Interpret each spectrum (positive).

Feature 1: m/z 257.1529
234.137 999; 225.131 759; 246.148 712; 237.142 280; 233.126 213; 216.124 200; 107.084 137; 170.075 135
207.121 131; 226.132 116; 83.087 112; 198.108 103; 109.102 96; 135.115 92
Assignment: By mass alone: 109.102 C8H13+. tR 403 s.

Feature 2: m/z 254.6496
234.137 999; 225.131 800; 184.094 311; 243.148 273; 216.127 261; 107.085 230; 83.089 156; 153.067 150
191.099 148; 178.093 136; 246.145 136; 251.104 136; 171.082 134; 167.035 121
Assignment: No confident match or formula. tR 407 s.

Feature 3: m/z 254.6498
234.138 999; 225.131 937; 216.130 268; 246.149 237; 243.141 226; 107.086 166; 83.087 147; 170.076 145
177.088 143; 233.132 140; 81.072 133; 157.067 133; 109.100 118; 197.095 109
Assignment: No confident match or formula. tR 408 s.

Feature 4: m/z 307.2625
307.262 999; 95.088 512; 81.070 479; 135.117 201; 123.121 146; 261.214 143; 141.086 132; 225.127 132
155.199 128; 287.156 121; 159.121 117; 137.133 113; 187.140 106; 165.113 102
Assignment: Ion formula C20H35O2+; adduct and structure open. tR 408 s.

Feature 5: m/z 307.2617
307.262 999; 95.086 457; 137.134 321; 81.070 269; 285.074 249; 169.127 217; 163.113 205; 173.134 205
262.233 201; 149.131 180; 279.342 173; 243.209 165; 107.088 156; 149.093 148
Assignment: Ion formula C20H35O2+; adduct and structure open. Some main peaks are unassigned, so the spectrum may be mixed. tR 409 s.

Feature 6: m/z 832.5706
440.276 999; 299.257 393 [C18H35O3+]; 441.279 211; 357.280 103; 300.259 82; 437.193 75; 422.265 55; 379.223 31
358.282 25; 419.318 25; 442.280 22; 268.266 21; 438.198 21
Assignment: Best ion formula, uncertain: C40H86N3O10S2+. Another ion of the same compound would help confirm this. tR 410 s.

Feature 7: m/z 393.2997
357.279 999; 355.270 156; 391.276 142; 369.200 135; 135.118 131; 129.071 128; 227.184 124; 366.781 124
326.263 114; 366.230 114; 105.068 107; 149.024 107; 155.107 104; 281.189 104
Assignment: Best ion formula, uncertain: C24H41O4+. tR 411 s.

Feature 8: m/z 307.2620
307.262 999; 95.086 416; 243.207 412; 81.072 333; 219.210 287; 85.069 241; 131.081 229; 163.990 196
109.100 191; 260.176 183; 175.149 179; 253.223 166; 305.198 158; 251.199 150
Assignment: Ion formula C20H35O2+; adduct and structure open. Some main peaks are unassigned, so the spectrum may be mixed. tR 412 s.

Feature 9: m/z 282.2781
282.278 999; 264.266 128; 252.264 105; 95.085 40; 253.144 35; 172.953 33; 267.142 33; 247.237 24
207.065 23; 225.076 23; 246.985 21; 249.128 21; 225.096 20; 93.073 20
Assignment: Ion formula C18H36NO+; adduct and structure open. tR 413 s.

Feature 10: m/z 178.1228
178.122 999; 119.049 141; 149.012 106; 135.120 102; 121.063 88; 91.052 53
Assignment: Best ion formula, uncertain: C11H16NO+. tR 416 s.

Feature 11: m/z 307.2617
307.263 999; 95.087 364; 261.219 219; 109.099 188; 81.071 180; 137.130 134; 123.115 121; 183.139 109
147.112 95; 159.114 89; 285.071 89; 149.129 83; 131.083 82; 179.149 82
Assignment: Ion formula C20H35O2+; adduct and structure open. tR 417 s.

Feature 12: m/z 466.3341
430.313 999 [C27H44NOS+ (2 H2O lost)]; 448.323 549 [C27H46NO2S+ (H2O lost)]; 466.333 463 [C27H48NO3S+ precursor]; 431.316 248; 339.269 205; 449.325 202; 75.027 148; 92.053 108 [C3H10NS+]
147.116 82 [C11H15+]; 174.093 72 [C8H16NOS+]; 159.115 71; 215.178 69 [C16H23+]; 135.118 63; 321.261 61 [C21H37S+]
Assignment: Tentatively CSCCNC(=O)CCC(C)C1CCC2C3CCC4CC(O)CCC4(C)C3CC(O)C12C or a related isomer (C27H47NO3S, [M+H]+). Class: Steroids and steroid derivatives. tR 417 s.
Possible structures for C27H47NO3S [M+H]+ (probability): 41% CSCCNC(=O)CCC(C)C1CCC2C3CCC4CC(O)CCC4(C)C3CC(O)C12C; 21% CSCCNC(=O)CCC(C)C1CCC2C3C(O)CC4CC(O)CCC4(C)C3CCC12C; 38% something else

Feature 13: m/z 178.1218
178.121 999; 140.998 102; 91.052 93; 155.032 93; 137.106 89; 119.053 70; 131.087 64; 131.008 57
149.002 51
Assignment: Best ion formula, uncertain: C11H16NO+. tR 417 s.

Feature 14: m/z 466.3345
430.313 999 [C27H44NOS+ (2 H2O lost)]; 448.322 571 [C27H46NO2S+ (H2O lost)]; 466.333 467; 431.315 223; 449.325 179; 445.192 91; 339.267 86 [C24H35O+]; 92.053 83 [C3H10NS+]
321.259 76 [C21H37S+]; 75.028 76; 432.312 67; 450.326 62; 340.276 53; 229.196 44 [C17H25+]
Assignment: Tentatively CSCCNC(=O)CCC(C)C1CCC2C3CCC4CC(O)CCC4(C)C3CC(O)C12C or a related isomer (C27H47NO3S, [M+H]+). tR 418 s.
Possible structures for C27H47NO3S [M+H]+ (probability): 41% CSCCNC(=O)CCC(C)C1CCC2C3CCC4CC(O)CCC4(C)C3CC(O)C12C; 21% CSCCNC(=O)CCC(C)C1CCC2C3C(O)CC4CC(O)CCC4(C)C3CCC12C; 38% something else

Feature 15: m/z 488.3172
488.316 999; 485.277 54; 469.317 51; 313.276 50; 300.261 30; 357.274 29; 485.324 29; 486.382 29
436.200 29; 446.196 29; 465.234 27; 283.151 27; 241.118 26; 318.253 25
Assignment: Ion formula C27H47NNaO3S+; adduct and structure open. Another ion of the same compound would help confirm this. tR 418 s.

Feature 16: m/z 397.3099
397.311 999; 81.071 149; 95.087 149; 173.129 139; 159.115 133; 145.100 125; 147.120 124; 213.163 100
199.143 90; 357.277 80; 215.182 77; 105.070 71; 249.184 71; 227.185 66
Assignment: Best ion formula, uncertain: C27H41O2+. tR 418 s.

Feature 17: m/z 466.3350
430.311 999 [C27H44NOS+ (2 H2O lost)]; 448.322 552 [C27H46NO2S+ (H2O lost)]; 466.333 481 [C27H48NO3S+ precursor]; 431.316 290; 339.268 186; 449.326 168; 75.028 80; 215.179 73 [C16H23+]
161.133 72 [C12H17+]; 325.275 68 [C20H37O3+]; 382.310 66; 432.313 58; 464.277 57; 149.093 53
Assignment: Tentatively CSCCNC(=O)CCC(C)C1CCC2C3CCC4CC(O)CCC4(C)C3CC(O)C12C or a related isomer (C27H47NO3S, [M+H]+). Class: Steroids and steroid derivatives. tR 419 s.
Possible structures for C27H47NO3S [M+H]+ (probability): 41% CSCCNC(=O)CCC(C)C1CCC2C3CCC4CC(O)CCC4(C)C3CC(O)C12C; 21% CSCCNC(=O)CCC(C)C1CCC2C3C(O)CC4CC(O)CCC4(C)C3CCC12C; 38% something else

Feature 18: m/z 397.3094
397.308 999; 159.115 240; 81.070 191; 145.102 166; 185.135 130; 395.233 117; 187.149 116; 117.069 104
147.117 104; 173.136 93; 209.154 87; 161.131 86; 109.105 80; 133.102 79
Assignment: Ion formula C27H41O2+; adduct and structure open. tR 419 s.

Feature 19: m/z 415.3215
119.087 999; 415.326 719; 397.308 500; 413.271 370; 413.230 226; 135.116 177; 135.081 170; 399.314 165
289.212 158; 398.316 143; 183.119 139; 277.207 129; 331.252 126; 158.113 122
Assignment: By mass alone: 135.116 C10H15+. tR 419 s.

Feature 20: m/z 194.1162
194.117 999 [C11H16NO2+ precursor]; 135.045 403 [C8H7O2+ (C3H9N lost)]; 173.034 96; 120.082 70; 188.967 48
Assignment: Best ion formula, uncertain: C11H16NO2+. tR 419 s.

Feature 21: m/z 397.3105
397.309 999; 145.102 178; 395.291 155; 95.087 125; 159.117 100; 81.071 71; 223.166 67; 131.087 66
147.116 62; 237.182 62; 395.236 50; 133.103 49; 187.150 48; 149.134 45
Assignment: Ion formula C27H41O2+; adduct and structure open. A better scan would help confirm this. tR 420 s.

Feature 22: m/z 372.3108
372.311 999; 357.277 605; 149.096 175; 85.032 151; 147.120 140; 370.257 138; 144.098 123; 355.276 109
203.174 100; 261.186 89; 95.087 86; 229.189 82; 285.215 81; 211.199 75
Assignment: Ion formula C21H42NO4+; adduct and structure open. A better scan would help confirm this. tR 420 s.

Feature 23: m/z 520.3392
184.073 999 [C5H15NO4P+]; 520.341 374 [C26H51NO7P+ precursor]; 517.343 258; 248.069 85; 185.076 71; 518.331 67; 518.398 60; 445.198 44
501.316 37; 221.152 36; 399.238 32; 470.341 31; 177.052 29; 325.269 28
Assignment: Tentatively the lipid LPC 18:2 (C26H50NO7P, [M+H]+). tR 421 s.

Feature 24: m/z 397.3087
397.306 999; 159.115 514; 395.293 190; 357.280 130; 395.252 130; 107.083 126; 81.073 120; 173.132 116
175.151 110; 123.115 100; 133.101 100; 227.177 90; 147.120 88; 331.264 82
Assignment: Ion formula C27H41O2+; adduct and structure open. tR 421 s.

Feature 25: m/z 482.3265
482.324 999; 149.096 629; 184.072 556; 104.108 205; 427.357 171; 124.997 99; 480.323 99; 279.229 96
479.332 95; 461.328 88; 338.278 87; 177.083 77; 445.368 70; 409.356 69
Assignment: Unassigned. tR 421 s.

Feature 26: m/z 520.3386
184.072 999 [C5H15NO4P+]; 520.338 840 [C26H51NO7P+ precursor]; 517.346 262; 518.354 133; 518.316 104; 185.077 93; 125.000 58 [C2H6O4P+]; 132.102 44 [C6H14NO2+]
147.115 38; 501.312 36; 337.275 34; 231.140 28; 455.273 28; 440.257 27
Assignment: C26H51NO7P+; most likely C26H50NO7P as [M+H]+. No structure assigned. tR 422 s.

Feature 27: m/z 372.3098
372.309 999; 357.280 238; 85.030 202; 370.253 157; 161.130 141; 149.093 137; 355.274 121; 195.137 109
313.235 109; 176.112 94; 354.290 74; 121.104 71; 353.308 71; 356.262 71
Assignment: Best ion formula, uncertain: C21H42NO4+. tR 422 s.

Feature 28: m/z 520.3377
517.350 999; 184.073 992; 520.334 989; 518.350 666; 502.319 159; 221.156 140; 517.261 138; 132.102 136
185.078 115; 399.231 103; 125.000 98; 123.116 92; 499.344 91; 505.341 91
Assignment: Best ion formula, uncertain: C26H51NO7P+. tR 424 s.

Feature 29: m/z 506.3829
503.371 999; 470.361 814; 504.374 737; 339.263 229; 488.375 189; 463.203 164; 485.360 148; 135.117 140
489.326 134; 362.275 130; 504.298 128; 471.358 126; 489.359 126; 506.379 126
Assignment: Best ion formula, uncertain: C30H52NO5+. Some main peaks are unassigned, so the spectrum may be mixed. tR 425 s.

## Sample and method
Organism: Mus musculus
MS platform: maXis
Preparation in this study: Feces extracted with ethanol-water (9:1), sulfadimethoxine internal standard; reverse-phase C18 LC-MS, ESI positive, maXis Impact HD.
Sample metadata: extract: ethanol-water (9:1); material: feces; strain: FVB; genotype: Iga knockout; method: reverse phase C18, ESI positive, maXis Impact HD; health: FVB, NASH driven HCC, no IgA; antibiotics: none; treatment: high-fat diet; time: 5 months
Title: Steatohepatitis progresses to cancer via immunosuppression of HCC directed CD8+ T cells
